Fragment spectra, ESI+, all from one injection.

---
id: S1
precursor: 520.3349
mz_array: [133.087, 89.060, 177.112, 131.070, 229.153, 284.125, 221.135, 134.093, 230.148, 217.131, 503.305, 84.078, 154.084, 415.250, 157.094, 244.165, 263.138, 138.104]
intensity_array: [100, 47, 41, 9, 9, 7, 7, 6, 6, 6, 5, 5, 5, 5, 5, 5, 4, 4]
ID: [M+NH4]+ of C22H46O12, probably undecaethylene glycol, OCCOCCOCCOCCOCCOCCOCCOCCOCCOCCOCCO. RT = 190 s.
Possible structures for C22H46O12 [M+NH4]+ (probability): undecaethylene glycol, OCCOCCOCCOCCOCCOCCOCCOCCOCCOCCOCCO (0.89); something else (0.11)
Fragment ions: 89.060: C4H9O2+ (piece *CCOCCO); 131.070: C6H11O3+; 133.087: C6H13O3+ (piece *CCOCCOCCO); 177.112: C8H17O4+ (piece *CCOCCOCCOCCO); 221.135: C17H17+; 415.250: C18H39O10+ (piece *OCCOCCOCCOCCOCCOCCOCCOCCOCCO); 503.305: C22H47O12+ (loss of NH3)

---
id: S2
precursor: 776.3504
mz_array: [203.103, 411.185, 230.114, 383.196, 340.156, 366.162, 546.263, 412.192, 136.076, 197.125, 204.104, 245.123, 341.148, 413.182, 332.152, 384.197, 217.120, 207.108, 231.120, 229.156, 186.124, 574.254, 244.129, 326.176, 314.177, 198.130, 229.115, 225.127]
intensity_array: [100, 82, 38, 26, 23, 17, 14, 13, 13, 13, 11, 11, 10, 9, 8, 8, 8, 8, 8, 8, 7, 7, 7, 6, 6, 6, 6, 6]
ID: C35H50N7O13+; most likely C35H49N7O13 as [M+H]+. No structure assigned. Likely class: Polypeptides. RT = 196 s.
Fragment ions: 136.076: C8H10NO+; 186.124: C8H16N3O2+; 197.125: C5H17N4O4+; 207.108: C6H15N4O4+; 225.127: C16H17O+; 229.115: C5H17N4O6+; 229.156: C11H21N2O3+

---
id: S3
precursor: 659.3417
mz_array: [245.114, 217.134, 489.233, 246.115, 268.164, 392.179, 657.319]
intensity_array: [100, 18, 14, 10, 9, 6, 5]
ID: [M+H]+ of C32H46N6O9; probably CC(NC(=O)C(N)C(C)C)C(=O)N1CCCC1C(=O)NC(Cc1ccccc1)C(=O)N1CCCC1C(=O)NC(CCC(=O)O)C(=O)O or a near isomer. RT = 190 s.
Possible structures for C32H46N6O9 [M+H]+ (probability): CC(NC(=O)C(N)C(C)C)C(=O)N1CCCC1C(=O)NC(Cc1ccccc1)C(=O)N1CCCC1C(=O)NC(CCC(=O)O)C(=O)O (0.80); something else (0.20)
Fragment ions: 217.134: C13H17N2O+

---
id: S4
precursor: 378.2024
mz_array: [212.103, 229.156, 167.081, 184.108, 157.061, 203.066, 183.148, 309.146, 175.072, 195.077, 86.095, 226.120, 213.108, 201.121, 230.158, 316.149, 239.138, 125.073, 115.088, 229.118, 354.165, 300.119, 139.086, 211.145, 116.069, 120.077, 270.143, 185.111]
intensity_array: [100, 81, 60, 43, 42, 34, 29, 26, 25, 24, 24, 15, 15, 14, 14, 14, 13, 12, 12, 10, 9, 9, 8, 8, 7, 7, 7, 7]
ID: Reads as magnesium adduct ion (MgC18H30N2O5+). RT = 199 s

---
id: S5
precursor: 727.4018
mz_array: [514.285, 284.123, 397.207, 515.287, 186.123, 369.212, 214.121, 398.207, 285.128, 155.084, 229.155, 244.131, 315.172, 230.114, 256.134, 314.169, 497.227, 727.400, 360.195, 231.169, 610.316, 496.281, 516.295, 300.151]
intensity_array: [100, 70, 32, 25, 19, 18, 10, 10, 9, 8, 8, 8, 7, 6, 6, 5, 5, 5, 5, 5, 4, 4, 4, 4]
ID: Best ion formula, uncertain: C32H55N8O11+. RT = 192 s

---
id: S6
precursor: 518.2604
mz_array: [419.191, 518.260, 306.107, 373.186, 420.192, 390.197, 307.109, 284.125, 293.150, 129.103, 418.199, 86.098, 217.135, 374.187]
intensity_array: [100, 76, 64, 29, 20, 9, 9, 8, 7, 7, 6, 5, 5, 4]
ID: C23H37N5NaO7+; most likely C23H37N5O7 as [M+Na]+. No structure assigned. RT = 196 s.
Fragment ions: 86.098: C5H12N+; 129.103: C6H13N2O+; 217.135: C13H17N2O+; 518.260: precursor

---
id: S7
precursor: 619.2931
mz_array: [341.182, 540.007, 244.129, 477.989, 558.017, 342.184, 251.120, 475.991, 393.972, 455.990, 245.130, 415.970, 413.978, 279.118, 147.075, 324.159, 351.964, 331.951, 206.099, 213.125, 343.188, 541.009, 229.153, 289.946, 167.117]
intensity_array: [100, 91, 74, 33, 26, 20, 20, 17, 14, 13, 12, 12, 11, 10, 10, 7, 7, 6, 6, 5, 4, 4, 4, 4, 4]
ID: C29H43N6O7S+; most likely C29H42N6O7S as [M+H]+. No structure assigned. RT = 190 s

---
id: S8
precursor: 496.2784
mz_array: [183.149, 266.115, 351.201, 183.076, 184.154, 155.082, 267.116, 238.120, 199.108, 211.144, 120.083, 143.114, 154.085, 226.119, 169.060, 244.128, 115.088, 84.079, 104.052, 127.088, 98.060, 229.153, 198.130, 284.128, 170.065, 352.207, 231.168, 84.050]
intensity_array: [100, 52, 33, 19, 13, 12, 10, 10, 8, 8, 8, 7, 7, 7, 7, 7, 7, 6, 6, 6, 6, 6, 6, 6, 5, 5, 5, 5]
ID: C23H38N5O7+; most likely C23H37N5O7 as [M+H]+. No structure assigned. This scan alone may not settle the call. RT = 197 s.
Possible structures for C23H37N5O7 [M+H]+ (probability): CCC(C)C(NC(=O)C1CCCN1C(=O)CNC(=O)C1CCC(=O)N1)C(=O)NC(C(=O)O)C(C)C (in silico) (0.13); CC(C)CC(NC(=O)C1CCCN1C(=O)CNC(=O)C1CCC(=O)N1)C(=O)NC(C(=O)O)C(C)C (in silico) (0.03); something else (0.84)
Fragment ions: 84.079: C5H10N+; 98.060: C5H8NO+; 115.088: C5H11N2O+; 120.083: C8H10N+; 127.088: C6H11N2O+; 155.082: C7H11N2O2+; 169.060: C7H9N2O3+; 170.065: C4H12NO6+; 183.076: C8H11N2O3+; 183.149: C10H19N2O+; 198.130: C14H16N+; 199.108: C9H15N2O3+; 211.144: C11H19N2O2+; 226.119: C10H16N3O3+; 229.153: C11H21N2O3+; 231.168: C11H23N2O3+; 238.120: C11H16N3O3+; 266.115: C12H16N3O4+; 284.128: C12H18N3O5+

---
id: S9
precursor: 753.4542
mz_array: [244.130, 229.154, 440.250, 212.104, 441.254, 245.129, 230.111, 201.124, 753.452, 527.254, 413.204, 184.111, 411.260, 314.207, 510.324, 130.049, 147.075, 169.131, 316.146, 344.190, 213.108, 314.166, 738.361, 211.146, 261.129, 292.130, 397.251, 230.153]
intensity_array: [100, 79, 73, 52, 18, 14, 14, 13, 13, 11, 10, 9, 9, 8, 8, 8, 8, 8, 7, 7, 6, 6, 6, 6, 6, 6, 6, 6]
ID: C35H61N8O10+; most likely C35H60N8O10 as [M+H]+. No structure assigned. RT = 196 s.
Fragment ions: 184.111: C13H14N+; 201.124: C9H17N2O3+; 211.146: C11H19N2O2+; 212.104: C9H14N3O3+; 527.254: C21H35N8O8+; 753.452: precursor

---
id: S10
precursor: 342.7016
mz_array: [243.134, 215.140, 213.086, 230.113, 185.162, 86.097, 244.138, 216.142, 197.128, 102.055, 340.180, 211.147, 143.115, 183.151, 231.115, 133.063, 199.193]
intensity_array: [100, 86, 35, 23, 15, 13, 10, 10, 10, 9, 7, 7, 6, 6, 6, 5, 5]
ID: By mass alone: 102.055 C4H8NO2+, 86.097 C5H12N+. RT = 195 s

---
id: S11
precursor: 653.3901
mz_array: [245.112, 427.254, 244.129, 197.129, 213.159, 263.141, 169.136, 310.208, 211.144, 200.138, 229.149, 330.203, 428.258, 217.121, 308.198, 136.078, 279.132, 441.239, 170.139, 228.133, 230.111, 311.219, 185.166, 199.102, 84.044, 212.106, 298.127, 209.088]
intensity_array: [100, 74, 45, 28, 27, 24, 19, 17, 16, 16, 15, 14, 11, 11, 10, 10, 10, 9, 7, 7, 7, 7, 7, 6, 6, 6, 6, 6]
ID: [M+H]+ of C31H52N6O9; a weak lead is CC(C)CC(NC(=O)C(N)C(C)C)C(=O)N1CCCC1C(=O)NC(C(=O)N1CCCC1C(=O)NC(CCC(=O)O)C(=O)O)C(C)C or something close to it. RT = 191 s.
Possible structures for C31H52N6O9 [M+H]+ (probability): CC(C)CC(NC(=O)C(N)C(C)C)C(=O)N1CCCC1C(=O)NC(C(=O)N1CCCC1C(=O)NC(CCC(=O)O)C(=O)O)C(C)C (0.33); something else (0.67)
Fragment ions: 84.044: C4H6NO+; 169.136: C9H17N2O+; 185.166: C10H21N2O+; 197.129: C10H17N2O2+; 199.102: C4H15N4O5+; 209.088: C5H13N4O5+; 211.144: C11H19N2O2+; 213.159: C11H21N2O2+; 244.129: C10H18N3O4+; 308.198: C16H26N3O3+; 310.208: C11H28N5O5+; 330.203: C15H28N3O5+; 441.239: C20H33N4O7+

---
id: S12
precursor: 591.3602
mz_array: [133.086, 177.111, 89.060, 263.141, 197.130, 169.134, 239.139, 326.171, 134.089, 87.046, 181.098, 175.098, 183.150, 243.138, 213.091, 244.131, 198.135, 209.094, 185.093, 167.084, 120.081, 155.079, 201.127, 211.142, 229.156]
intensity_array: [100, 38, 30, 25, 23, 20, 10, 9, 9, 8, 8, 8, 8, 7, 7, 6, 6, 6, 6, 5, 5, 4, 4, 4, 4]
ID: [M+H]+ of C26H54O14, probably HO-PEG13-OH, OCCOCCOCCOCCOCCOCCOCCOCCOCCOCCOCCOCCOCCO. RT = 199 s.
Possible structures for C26H54O14 [M+H]+ (probability): HO-PEG13-OH, OCCOCCOCCOCCOCCOCCOCCOCCOCCOCCOCCOCCOCCO (0.82); something else (0.18)
Fragment ions: 87.046: C4H7O2+; 89.060: C4H9O2+ (piece *CCOCCO); 133.086: C6H13O3+ (piece *CCOCCOCCO); 167.084: C13H11+; 175.098: C8H15O4+; 177.111: C8H17O4+ (piece *CCOCCOCCOCCO); 201.127: C14H17O+; 213.091: C14H13O2+; 243.138: C16H19O2+; 263.141: C19H19O+

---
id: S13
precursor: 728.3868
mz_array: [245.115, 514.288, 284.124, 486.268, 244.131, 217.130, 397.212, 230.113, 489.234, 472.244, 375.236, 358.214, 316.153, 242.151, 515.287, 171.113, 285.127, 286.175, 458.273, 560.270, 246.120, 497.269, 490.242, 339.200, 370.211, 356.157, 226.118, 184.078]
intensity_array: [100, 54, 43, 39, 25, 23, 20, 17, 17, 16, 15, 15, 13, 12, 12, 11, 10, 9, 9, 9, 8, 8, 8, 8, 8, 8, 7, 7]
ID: Formula candidates: C36H58NO14+ (96% of fragment height). RT = 196 s

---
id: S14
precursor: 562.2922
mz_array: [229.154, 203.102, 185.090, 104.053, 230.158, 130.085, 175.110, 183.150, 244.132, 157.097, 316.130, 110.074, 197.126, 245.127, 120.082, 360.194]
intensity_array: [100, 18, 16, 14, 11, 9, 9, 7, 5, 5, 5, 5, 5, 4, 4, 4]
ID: C24H44N5O8S+; most likely C24H43N5O8S as [M+H]+. No structure assigned. RT = 189 s.
Fragment ions: 104.053: C4H10NS+; 120.082: C8H10N+; 157.097: C7H13N2O2+; 175.110: C7H15N2O3+; 183.150: C10H19N2O+; 197.126: C5H17N4O4+; 203.102: C8H15N2O4+; 229.154: C11H21N2O3+

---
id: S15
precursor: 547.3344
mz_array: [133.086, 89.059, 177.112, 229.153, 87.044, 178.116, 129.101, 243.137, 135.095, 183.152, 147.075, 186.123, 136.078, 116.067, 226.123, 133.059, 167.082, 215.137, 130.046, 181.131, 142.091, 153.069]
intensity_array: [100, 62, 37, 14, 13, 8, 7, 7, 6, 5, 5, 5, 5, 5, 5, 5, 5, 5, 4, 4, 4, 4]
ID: [M+H]+ of C24H50O13, probably dodecaethylene glycol, OCCOCCOCCOCCOCCOCCOCCOCCOCCOCCOCCOCCO. RT = 194 s.
Possible structures for C24H50O13 [M+H]+ (probability): dodecaethylene glycol, OCCOCCOCCOCCOCCOCCOCCOCCOCCOCCOCCOCCO (0.83); OCCOCCOCCOCCOCCOCCCCOCCOCCOCCOCCOCCOO (0.04); something else (0.13)
Fragment ions: 87.044: C4H7O2+; 89.059: C4H9O2+ (piece *CCOCCO); 133.086: C6H13O3+ (piece *CCOCCOCCO); 153.069: C12H9+; 177.112: C8H17O4+ (piece *CCOCCOCCOCCO); 243.137: C16H19O2+

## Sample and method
Acquired on: maXis
Time: 3 h
Setting: bioreactor
Treatment: Chenodeoxycholic acid
Data set: Bile Acid Bioreactor Samples
MassIVE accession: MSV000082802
